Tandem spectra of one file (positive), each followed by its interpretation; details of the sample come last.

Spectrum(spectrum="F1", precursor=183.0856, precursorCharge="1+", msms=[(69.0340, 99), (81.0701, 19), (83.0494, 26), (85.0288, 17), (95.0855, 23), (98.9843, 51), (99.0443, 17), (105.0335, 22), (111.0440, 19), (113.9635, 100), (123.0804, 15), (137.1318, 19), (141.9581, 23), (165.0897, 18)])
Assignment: Ion formula C6H15O6+; adduct and structure open. Some main peaks are unassigned, so the spectrum may be mixed. Elutes at 498 s.

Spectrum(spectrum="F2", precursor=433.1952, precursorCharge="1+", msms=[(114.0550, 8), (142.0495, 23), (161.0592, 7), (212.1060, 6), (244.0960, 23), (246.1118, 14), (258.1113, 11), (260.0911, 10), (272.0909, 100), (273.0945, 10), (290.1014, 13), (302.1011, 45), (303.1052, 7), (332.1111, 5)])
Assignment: Ion formula probably C22H29N2O7+. (p = 0.81). Elutes at 499 s.
Assigned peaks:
- 114.0550: C5H8NO2+
- 142.0495: C6H8NO3+
- 161.0592: C10H9O2+
- 212.1060: C14H14NO+
- 244.0960: C14H14NO3+
- 246.1118: C14H16NO3+
- 258.1113: C15H16NO3+
- 260.0911: C14H14NO4+
- 272.0909: C15H14NO4+
- 290.1014: C15H16NO5+
- 302.1011: C16H16NO5+

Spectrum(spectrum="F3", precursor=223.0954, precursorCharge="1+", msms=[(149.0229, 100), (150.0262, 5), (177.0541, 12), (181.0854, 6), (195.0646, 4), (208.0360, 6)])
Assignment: [M+H]+ of C12H14O4, probably Diethyl phthalate, CCOC(=O)c1ccccc1C(=O)OCC. (p = 0.85). Elutes at 500 s.
Assigned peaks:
- 149.0229: C8H5O3+
- 177.0541: C10H9O3+
- 181.0854: C10H13O3+
- 195.0646: C10H11O4+
Possible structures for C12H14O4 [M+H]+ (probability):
- Diethyl phthalate, CCOC(=O)c1ccccc1C(=O)OCC 85%
- not listed 15%

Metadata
Organisms in the study include: Bacteria, Fungi
Acquired on: Q Exactive Plus
Preparation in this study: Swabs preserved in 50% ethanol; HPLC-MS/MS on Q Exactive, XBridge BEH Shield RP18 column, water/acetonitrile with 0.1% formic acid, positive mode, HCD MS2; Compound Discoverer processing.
Material: building material coupon swab
Setting: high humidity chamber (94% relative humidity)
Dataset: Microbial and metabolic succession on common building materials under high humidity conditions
Keywords: metabolomics, built environment
